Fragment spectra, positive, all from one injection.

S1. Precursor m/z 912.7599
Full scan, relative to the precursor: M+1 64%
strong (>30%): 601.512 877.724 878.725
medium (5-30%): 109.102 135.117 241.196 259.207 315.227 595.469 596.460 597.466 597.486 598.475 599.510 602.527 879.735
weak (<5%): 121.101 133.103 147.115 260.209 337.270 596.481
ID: Ion formula probably C57H102NO7+. Class: Glycerolipids. Confidence 0.78. Retention 403 s. Energy setting: 20.
Peaks: 121.101: C9H13+ | 135.117: C10H15+ | 241.196: C18H25+ | 259.207: C18H27O+ | 595.469: C39H63O4+ | 597.486: C39H65O4+ | 602.527: C39H70O4+• | 877.724: C57H97O6+ | 878.725: C56H96NO6+ | 879.735: C56H97NO6+•

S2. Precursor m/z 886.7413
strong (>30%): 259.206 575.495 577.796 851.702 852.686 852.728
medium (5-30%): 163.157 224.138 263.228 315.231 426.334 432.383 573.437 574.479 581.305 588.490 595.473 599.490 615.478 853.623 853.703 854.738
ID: Ion formula C55H100NO7+; adduct and structure open. This scan alone may not settle the call. Retention 402 s. Energy setting: 20.

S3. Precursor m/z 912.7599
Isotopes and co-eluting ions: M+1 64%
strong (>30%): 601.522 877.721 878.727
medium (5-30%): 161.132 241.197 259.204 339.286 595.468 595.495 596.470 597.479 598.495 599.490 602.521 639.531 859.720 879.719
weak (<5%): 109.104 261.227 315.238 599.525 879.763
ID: Ion formula C57H102NO7+; adduct and structure open. This scan alone may not settle the call. Retention 403 s. Energy setting: 20.

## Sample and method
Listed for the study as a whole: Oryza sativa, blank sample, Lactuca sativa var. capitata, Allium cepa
Instrument: Waters Xevo G2 Q-Tof
Sample: tissue: seed; cultivar: Kizakino natane; organism: Brassica napus
Dataset: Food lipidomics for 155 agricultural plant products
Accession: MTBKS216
